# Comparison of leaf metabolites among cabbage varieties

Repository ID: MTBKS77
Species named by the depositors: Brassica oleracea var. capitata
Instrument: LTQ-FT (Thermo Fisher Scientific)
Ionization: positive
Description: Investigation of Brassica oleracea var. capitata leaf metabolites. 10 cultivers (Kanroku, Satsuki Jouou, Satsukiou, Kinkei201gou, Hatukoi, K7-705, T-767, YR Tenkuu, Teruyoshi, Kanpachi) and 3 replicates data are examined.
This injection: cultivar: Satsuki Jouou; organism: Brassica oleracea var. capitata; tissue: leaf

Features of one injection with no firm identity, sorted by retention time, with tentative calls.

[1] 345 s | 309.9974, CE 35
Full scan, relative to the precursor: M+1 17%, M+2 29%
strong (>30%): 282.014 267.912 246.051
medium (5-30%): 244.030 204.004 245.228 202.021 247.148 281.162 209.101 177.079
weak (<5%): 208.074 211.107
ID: Likely inorganic or metal-containing ion. This scan alone may not settle the call. Confidence 0.78.

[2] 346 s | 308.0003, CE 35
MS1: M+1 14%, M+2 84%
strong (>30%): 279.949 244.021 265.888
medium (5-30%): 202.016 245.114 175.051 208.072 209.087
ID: Likely inorganic or metal-containing ion. Confidence 0.80.

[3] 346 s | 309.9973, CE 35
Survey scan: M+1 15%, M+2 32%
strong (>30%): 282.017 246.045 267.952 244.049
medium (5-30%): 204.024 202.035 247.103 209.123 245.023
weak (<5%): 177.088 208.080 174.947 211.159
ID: Likely inorganic or metal-containing ion. This scan alone may not settle the call. Confidence 0.78.

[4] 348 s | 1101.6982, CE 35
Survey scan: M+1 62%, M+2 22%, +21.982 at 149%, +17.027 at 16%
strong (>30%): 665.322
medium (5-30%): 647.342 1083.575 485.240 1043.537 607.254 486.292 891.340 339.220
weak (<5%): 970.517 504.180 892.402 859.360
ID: Tentatively Aureobasidin A, CCC(C)C1NC(=O)C2CCCN2C(=O)C(Cc2ccccc2)N(C)C(=O)C(Cc2ccccc2)NC(=O)C(C(C)C)N(C)C(=O)C(C(C)CC)OC(=O)C(C(C)(C)O)N(C)C(=O)C(CC(C)C)NC(=O)C(C(C)C)N(C)C1=O or a related isomer (C60H92N8O11, [M+H]+). Confidence 0.56.
Candidates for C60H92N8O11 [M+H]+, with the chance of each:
  Aureobasidin A, CCC(C)C1NC(=O)C2CCCN2C(=O)C(Cc2ccccc2)N(C)C(=O)C(Cc2ccccc2)NC(=O)C(C(C)C)N(C)C(=O)C(C(C)CC)OC(=O)C(C(C)(C)O)N(C)C(=O)C(CC(C)C)NC(=O)C(C(C)C)N(C)C1=O, p=0.56
  none of these, p=0.44

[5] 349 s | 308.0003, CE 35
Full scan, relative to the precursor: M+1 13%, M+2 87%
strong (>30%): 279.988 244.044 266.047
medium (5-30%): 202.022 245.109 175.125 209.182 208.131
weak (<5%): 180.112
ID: Likely inorganic or metal-containing ion. This scan alone may not settle the call. Confidence 0.78.

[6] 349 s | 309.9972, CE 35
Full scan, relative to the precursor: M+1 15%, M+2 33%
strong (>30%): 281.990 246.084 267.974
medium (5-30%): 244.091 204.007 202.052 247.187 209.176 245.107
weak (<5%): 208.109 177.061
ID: Likely inorganic or metal-containing ion. This scan alone may not settle the call. Confidence 0.78.

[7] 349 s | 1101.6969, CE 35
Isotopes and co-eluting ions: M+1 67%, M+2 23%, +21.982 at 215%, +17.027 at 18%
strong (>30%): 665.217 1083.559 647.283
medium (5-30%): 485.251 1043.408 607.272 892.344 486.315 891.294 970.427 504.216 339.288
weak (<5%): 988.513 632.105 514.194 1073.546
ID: Tentatively Aureobasidin A, CCC(C)C1NC(=O)C2CCCN2C(=O)C(Cc2ccccc2)N(C)C(=O)C(Cc2ccccc2)NC(=O)C(C(C)C)N(C)C(=O)C(C(C)CC)OC(=O)C(C(C)(C)O)N(C)C(=O)C(CC(C)C)NC(=O)C(C(C)C)N(C)C1=O or a related isomer (C60H92N8O11, [M+H]+). Confidence 0.56.
Peak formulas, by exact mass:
  m/z 665.217 C31H33N6O11+

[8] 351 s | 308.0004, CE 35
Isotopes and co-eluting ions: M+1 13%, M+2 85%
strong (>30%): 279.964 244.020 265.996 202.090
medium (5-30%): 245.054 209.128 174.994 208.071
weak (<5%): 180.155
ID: Likely inorganic or metal-containing ion. This scan alone may not settle the call. Confidence 0.78.
